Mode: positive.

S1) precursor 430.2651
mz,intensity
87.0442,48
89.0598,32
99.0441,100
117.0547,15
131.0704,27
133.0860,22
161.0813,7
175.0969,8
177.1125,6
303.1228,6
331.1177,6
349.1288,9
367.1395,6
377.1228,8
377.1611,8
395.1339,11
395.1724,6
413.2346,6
Fragments with one fitting formula: 161.0813 C7H13O4+, 133.0860 C6H13O3+, 131.0704 C6H11O3+, 117.0547 C5H9O3+, 99.0441 C5H7O2+, 89.0598 C4H9O2+, 87.0442 C4H7O2+. Possible markers: 133.0860 (polyethylene glycol unit), 89.0598 (polyethylene glycol unit). Eluted at 4.7 min.

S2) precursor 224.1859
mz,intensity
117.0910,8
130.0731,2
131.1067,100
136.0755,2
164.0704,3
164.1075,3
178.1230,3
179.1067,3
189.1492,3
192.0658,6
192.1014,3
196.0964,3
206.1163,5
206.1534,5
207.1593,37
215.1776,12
Unknown. Eluted at 4.7 min.

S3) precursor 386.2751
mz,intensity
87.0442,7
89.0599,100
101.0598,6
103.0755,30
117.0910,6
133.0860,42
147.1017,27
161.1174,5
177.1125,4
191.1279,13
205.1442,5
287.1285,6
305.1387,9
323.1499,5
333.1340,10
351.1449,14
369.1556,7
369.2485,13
Fragments with one fitting formula: 147.1017 C7H15O3+, 133.0860 C6H13O3+, 117.0910 C6H13O2+, 103.0755 C5H11O2+, 101.0598 C5H9O2+, 89.0599 C4H9O2+, 87.0442 C4H7O2+. Possible markers: 133.0860 (polyethylene glycol unit), 89.0599 (polyethylene glycol unit). Eluted at 4.7 min.

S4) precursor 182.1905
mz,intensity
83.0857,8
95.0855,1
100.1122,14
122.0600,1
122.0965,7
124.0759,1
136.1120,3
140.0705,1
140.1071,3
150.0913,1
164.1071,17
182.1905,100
Fragments with one fitting formula: 100.1122 C6H14N+, 83.0857 C6H11+. Eluted at 4.7 min.

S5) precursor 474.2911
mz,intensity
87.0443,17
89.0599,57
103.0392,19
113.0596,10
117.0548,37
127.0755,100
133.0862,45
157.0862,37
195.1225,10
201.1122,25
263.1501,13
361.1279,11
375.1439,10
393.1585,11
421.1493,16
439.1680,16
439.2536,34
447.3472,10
Fragments with one fitting formula: 157.0862 C8H13O3+, 133.0862 C6H13O3+, 127.0755 C7H11O2+, 117.0548 C5H9O3+, 113.0596 C6H9O2+, 103.0392 C4H7O3+, 89.0599 C4H9O2+, 87.0443 C4H7O2+. Possible markers: 133.0862 (polyethylene glycol unit), 89.0599 (polyethylene glycol unit). Eluted at 4.7 min.

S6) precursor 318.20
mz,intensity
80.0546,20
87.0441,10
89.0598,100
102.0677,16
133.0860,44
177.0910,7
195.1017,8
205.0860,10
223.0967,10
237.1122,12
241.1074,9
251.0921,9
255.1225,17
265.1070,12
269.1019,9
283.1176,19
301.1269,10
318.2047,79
Fragments with one fitting formula: 133.0860 C6H13O3+, 89.0598 C4H9O2+, 87.0441 C4H7O2+. Possible markers: 133.0860 (polyethylene glycol unit), 89.0598 (polyethylene glycol unit). Eluted at 4.7 min.

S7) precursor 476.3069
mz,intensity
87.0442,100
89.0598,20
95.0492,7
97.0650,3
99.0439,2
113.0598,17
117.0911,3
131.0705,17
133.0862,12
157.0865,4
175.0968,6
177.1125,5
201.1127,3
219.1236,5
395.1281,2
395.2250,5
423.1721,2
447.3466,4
Fragments with one fitting formula: 133.0862 C6H13O3+, 131.0705 C6H11O3+, 113.0598 C6H9O2+, 95.0492 C6H7O+, 89.0598 C4H9O2+, 87.0442 C4H7O2+. Possible markers: 89.0598 (polyethylene glycol unit). Eluted at 4.8 min.

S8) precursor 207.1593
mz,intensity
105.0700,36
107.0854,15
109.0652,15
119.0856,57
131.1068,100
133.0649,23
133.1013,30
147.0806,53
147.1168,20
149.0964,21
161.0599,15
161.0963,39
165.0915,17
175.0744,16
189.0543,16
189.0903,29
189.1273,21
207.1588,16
Fragments with one fitting formula: 131.1068 C7H15O2+. Eluted at 4.8 min.

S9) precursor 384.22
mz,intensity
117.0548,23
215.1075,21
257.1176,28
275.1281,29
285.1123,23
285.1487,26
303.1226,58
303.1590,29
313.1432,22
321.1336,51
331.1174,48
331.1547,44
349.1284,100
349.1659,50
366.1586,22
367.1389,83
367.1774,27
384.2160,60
Probably not a sample metabolite as such: calcium adduct ion, CaC16H39NO4Cl+. Estimated probability 0.61. Eluted at 4.8 min.

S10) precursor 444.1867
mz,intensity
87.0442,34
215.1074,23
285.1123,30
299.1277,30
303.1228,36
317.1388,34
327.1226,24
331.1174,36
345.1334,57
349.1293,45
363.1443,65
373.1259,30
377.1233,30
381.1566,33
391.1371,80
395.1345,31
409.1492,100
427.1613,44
Fragments with one fitting formula: 87.0442 C4H7O2+. Eluted at 4.8 min.

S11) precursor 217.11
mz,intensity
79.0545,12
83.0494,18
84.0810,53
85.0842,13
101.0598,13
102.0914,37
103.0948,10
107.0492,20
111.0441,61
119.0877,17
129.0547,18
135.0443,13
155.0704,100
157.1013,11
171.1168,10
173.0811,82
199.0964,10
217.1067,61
Fragments with one fitting formula: 171.1168 C13H15+, 157.1013 C12H13+, 102.0914 C5H12NO+, 84.0810 C5H10N+, 83.0494 C5H7O+, 79.0545 C6H7+. Possible markers: 84.0810 (lysine or pipecolate immonium). Eluted at 4.8 min.

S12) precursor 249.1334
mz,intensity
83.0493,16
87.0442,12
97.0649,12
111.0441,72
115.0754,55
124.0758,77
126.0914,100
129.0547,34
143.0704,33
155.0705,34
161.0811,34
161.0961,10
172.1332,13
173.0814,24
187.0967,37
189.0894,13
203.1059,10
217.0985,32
Fragments with one fitting formula: 173.0814 C8H13O4+, 172.1332 C9H18NO2+, 161.0811 C7H13O4+, 143.0704 C7H11O3+, 129.0547 C6H9O3+, 126.0914 C7H12NO+, 124.0758 C7H10NO+, 115.0754 C6H11O2+, 97.0649 C6H9O+, 87.0442 C4H7O2+, 83.0493 C5H7O+. Eluted at 4.8 min.

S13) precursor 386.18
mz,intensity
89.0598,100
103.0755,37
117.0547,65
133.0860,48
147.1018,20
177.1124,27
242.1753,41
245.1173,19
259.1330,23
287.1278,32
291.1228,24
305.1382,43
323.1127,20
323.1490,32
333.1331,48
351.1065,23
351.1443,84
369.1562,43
Fragments with one fitting formula: 147.1018 C7H15O3+, 133.0860 C6H13O3+, 117.0547 C5H9O3+, 103.0755 C5H11O2+, 89.0598 C4H9O2+. Possible markers: 133.0860 (polyethylene glycol unit), 89.0598 (polyethylene glycol unit). Eluted at 4.8 min.

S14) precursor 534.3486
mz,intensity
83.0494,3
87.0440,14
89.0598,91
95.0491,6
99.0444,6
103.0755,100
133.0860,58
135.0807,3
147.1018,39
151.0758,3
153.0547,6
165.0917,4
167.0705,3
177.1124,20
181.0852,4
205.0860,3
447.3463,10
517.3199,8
Fragments with one fitting formula: 153.0547 C8H9O3+, 147.1018 C7H15O3+, 133.0860 C6H13O3+, 103.0755 C5H11O2+, 99.0444 C5H7O2+, 95.0491 C6H7O+, 89.0598 C4H9O2+, 87.0440 C4H7O2+. Possible markers: 133.0860 (polyethylene glycol unit), 89.0598 (polyethylene glycol unit). Eluted at 4.8 min.

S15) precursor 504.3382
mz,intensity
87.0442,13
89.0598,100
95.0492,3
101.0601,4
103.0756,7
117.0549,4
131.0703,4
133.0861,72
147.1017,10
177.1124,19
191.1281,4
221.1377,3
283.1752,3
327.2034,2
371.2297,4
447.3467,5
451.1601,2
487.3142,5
Fragments with one fitting formula: 147.1017 C7H15O3+, 133.0861 C6H13O3+, 103.0756 C5H11O2+, 89.0598 C4H9O2+, 87.0442 C4H7O2+. Possible markers: 133.0861 (polyethylene glycol unit), 89.0598 (polyethylene glycol unit). Eluted at 4.8 min.

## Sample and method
Source given for the study: environmental samples
Instrument: Q Exactive
Study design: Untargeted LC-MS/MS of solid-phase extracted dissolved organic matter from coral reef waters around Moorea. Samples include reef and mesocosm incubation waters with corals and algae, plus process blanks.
Sample: extract: solid-phase extraction (PPL); setting: coral reef, Moorea; material: reef seawater dissolved organic matter (PPL extract)
Data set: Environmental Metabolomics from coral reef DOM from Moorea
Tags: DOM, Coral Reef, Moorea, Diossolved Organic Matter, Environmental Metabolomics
